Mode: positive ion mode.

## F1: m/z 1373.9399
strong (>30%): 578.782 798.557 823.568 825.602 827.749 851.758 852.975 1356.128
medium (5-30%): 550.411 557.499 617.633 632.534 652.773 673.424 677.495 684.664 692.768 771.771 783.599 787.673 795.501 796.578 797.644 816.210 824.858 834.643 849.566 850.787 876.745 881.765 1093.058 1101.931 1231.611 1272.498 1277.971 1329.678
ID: Ion formula probably C75H139O17P2+. This ion alone may not settle the call. Some main peaks are unassigned, so the spectrum may be mixed. Observed at 65.1 min.

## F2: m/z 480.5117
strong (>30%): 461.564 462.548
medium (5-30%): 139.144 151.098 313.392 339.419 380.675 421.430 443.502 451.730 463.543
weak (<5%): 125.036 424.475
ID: Reads as inorganic or metal-containing ion. Observed at 65.1 min.

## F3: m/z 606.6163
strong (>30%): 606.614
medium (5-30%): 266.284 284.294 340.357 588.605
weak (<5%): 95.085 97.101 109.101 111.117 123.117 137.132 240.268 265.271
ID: Mass differences fit H2O to 588.605. A weak lead: Cer 40:0;O2, C40H81NO3, [M+H-H2O]+. Observed at 65.1 min.

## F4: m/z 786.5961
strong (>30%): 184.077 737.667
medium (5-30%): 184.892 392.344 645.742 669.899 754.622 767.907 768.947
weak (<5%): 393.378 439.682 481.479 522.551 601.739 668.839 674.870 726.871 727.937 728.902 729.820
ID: Ion formula probably C44H85NO8P+. Observed at 65.1 min.

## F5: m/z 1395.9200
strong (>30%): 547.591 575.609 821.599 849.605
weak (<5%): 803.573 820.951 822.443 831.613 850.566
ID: Ion formula probably C75H138NaO17P2+. This scan alone may not settle the call. Some main peaks are unassigned, so the spectrum may be mixed. Observed at 65.1 min.

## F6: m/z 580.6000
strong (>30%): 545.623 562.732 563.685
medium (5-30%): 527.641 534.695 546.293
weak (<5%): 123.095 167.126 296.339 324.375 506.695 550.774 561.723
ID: The ion is C38H78NO2+. This scan alone may not settle the call. Some main peaks are unassigned, so the spectrum may be mixed. Observed at 65.1 min.

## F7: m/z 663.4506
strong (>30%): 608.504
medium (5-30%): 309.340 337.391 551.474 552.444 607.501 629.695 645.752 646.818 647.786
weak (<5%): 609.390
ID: The ion is C42H64O4P+. This scan alone may not settle the call. Some main peaks are unassigned, so the spectrum may be mixed. Observed at 65.1 min.

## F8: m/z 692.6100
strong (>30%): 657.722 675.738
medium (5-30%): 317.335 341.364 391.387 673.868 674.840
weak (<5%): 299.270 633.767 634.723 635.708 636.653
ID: Reads as inorganic or metal-containing ion. Observed at 65.2 min.

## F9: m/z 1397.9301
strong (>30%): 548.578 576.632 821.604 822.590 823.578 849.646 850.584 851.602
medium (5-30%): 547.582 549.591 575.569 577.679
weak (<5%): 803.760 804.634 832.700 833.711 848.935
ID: Ion formula probably C75H138NaO17P2+. The selected precursor is its M+2 isotope peak. Observed at 65.2 min.

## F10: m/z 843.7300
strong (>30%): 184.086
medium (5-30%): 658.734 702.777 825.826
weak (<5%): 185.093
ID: A weak lead: SM 44:1;O2, C49H99N2O6P, [M+H]+. This scan alone may not settle the call. Observed at 65.2 min.

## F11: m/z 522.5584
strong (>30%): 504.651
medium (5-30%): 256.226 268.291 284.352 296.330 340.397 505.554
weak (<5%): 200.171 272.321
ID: The ion is C35H72NO+. This scan alone may not settle the call. Observed at 65.3 min.

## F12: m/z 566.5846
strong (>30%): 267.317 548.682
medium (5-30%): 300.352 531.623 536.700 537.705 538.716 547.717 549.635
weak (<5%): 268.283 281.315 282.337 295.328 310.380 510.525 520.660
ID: The ion is C37H76NO2+. This scan alone may not settle the call. Some main peaks are unassigned, so the spectrum may be mixed. Observed at 65.3 min.

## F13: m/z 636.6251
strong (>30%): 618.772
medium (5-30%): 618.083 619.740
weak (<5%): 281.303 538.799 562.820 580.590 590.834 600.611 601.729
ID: The ion is C41H82NO3+. This scan alone may not settle the call. Observed at 65.3 min.

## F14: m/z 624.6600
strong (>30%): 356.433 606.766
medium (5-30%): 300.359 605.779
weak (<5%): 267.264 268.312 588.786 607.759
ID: Reads as inorganic or metal-containing ion. This scan alone may not settle the call. Observed at 65.3 min.

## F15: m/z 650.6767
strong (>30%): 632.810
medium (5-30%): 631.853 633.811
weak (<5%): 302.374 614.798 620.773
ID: Reads as inorganic or metal-containing ion. Observed at 65.4 min.

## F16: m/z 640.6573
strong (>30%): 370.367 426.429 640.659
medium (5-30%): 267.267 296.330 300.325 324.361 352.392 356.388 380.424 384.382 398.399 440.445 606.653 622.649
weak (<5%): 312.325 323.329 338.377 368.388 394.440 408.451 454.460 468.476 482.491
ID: Ion formula probably C41H86NO3+. Observed at 65.4 min.

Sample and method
Organism or sample type: Homo sapiens
Acquired on: LTQ Orbitrap Velos
This injection: treatment: mock infection; method: lipidomics LC-MS/MS positive mode, HSS T3 column, LTQ Orbitrap Velos; material: primary human airway epithelial cells; time: 0 h
Dataset: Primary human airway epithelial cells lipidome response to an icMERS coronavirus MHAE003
